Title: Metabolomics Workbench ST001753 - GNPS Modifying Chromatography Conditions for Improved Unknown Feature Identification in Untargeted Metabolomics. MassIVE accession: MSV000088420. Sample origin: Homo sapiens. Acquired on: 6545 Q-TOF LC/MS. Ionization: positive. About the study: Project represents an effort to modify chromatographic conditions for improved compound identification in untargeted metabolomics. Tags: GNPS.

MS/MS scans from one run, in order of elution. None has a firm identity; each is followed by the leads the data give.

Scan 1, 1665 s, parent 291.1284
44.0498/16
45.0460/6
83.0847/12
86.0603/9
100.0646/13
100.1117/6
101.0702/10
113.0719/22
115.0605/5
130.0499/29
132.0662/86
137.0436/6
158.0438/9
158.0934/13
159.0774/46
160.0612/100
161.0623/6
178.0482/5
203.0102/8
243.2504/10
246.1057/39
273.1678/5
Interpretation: [M+H]+ of C10H18N4O6; a weak lead is NC(=O)CN(CCN(CC(=O)O)CC(=O)O)CC(N)=O or something close to it.
Chance of each structure for C10H18N4O6 [M+H]+: 31% NC(=O)CN(CCN(CC(=O)O)CC(=O)O)CC(N)=O | 15% NC(=O)CN(CCN(CC(N)=O)CC(=O)O)CC(=O)O | 4% NC(=O)CN(CCN(CNC=O)CC(=O)O)COC=O | 50% other

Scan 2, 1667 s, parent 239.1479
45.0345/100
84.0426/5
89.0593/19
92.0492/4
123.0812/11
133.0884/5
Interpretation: [M+H]+ of C10H22O6; best candidate, uncertain: pentaethylene glycol, OCCOCCOCCOCCOCCO.
Chance of each structure for C10H22O6 [M+H]+: 65% pentaethylene glycol, OCCOCCOCCOCCOCCO | 35% other

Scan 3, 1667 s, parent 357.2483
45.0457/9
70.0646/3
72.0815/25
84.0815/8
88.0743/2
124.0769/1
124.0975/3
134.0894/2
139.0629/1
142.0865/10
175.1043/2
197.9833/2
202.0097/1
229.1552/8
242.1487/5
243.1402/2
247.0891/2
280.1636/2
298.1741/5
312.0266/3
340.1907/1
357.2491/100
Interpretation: Formula candidates: C17H33N4O4+, score 0.18. Neutral losses: C3H9N to 298.1741. Small ions: 84.0815 C5H10N+, 72.0815 C4H10N+, 70.0646 C4H8N+.

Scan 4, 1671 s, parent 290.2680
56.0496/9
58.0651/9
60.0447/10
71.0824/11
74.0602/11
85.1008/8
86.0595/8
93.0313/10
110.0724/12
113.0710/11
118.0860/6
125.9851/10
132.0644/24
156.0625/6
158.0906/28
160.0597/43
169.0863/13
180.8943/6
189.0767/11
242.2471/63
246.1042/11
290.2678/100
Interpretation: Ion formula probably C16H36NO3+. This scan alone may not settle the call.

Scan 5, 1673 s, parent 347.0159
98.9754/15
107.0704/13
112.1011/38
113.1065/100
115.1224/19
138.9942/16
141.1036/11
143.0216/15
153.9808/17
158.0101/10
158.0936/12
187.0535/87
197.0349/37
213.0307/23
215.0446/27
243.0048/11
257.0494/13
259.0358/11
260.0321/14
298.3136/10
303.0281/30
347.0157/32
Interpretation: Neutral losses: CO2 to 303.0281. Small ions: 115.1224 C6H15N2+, 113.1065 C6H13N2+, 107.0704 C4H11O3+.

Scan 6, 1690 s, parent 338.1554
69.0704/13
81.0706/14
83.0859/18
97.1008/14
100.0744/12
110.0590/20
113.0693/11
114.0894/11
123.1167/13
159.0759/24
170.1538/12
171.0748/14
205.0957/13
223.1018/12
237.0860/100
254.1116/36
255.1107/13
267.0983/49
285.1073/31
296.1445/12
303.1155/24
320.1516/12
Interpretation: Likely formula C12H23N3O8 ([M+H]+, ion C12H24N3O8+).
Chance of each structure for C12H23N3O8 [M+H]+: 11% NC(=O)NCCCC(NCC(=O)C(O)C(O)C(O)CO)C(=O)O (in silico) | 3% NC(=O)NCCCC(NCC1(O)OC(CO)C(O)C1O)C(=O)O (in silico) | 86% other

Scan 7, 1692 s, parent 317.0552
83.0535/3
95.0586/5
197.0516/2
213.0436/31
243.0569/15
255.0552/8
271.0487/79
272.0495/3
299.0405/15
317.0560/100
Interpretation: Neutral losses: CH2O2 to 271.0487, C2H2O3 to 243.0569.

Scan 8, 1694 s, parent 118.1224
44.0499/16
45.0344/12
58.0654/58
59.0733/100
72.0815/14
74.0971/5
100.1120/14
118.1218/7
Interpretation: [M+H]+ of C6H15NO, probably N,N-Diethylethanolamine, CCN(CC)CCO.
Chance of each structure for C6H15NO [M+H]+: 80% N,N-Diethylethanolamine, CCN(CC)CCO | 20% other

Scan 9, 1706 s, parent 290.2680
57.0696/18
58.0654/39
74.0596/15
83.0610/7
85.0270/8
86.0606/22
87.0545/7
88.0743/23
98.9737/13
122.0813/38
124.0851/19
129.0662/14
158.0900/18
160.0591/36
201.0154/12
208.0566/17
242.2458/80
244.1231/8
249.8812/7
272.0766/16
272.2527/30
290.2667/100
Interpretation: Ion formula probably C16H36NO3+.
Chance of each structure: 10% 16-hydroxypalmitic acid, O=C(O)CCCCCCCCCCCCCCCO as [M+NH4]+ | 6% N,N-bis(2-hydroxyethyl)dodecan-1-amine oxide, CCCCCCCCCCCC[N+]([O-])(CCO)CCO as [M+H]+ | 4% hydroxyhexadecanoate, CCCCCCCCCCCCCCC(O)C(=O)O as [M+NH4]+ | 80% other

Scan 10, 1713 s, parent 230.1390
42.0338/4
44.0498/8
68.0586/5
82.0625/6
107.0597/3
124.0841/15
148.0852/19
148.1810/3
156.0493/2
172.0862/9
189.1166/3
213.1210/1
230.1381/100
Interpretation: Ion formula probably C12H16N5+. This spectrum alone may not be enough to confirm it.

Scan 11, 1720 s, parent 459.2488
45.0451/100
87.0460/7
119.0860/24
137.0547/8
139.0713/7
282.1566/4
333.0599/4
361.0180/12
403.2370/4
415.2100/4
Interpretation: Formula candidates: C25H35N2O6+, score 0.12. Small ions: 119.0860 C9H11+.

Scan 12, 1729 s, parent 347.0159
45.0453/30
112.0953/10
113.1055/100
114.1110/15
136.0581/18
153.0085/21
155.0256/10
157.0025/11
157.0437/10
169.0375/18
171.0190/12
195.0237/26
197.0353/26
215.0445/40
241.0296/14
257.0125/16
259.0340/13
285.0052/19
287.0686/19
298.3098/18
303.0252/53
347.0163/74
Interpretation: Neutral losses: CO2 to 303.0252.

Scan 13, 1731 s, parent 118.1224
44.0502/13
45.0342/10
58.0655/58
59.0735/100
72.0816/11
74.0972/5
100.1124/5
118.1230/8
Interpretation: [M+H]+ of C6H15NO, probably N,N-Diethylethanolamine, CCN(CC)CCO.
Chance of each structure for C6H15NO [M+H]+: 80% N,N-Diethylethanolamine, CCN(CC)CCO | 20% other

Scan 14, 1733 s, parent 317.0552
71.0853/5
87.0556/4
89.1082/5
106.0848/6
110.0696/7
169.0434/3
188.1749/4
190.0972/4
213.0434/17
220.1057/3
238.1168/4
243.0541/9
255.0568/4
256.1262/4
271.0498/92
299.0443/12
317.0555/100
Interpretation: Formula candidates: C10H13N4O6S+, score 0.28. Neutral losses: H2O to 299.0443, CH2O2 to 271.0498, C2H2O3 to 243.0541. Small ions: 106.0848 C4H12NO2+, 89.1082 C4H13N2+, 71.0853 C5H11+.

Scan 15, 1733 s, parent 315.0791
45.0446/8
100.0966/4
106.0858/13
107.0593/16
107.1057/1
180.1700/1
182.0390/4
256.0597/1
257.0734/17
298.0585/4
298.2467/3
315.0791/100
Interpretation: [M+Na]+ of C10H16N2O8; best candidate, uncertain: EDTA, O=C(O)CN(CCN(CC(=O)O)CC(=O)O)CC(=O)O.
Chance of each structure for C10H16N2O8 [M+Na]+: 64% EDTA, O=C(O)CN(CCN(CC(=O)O)CC(=O)O)CC(=O)O | 36% other
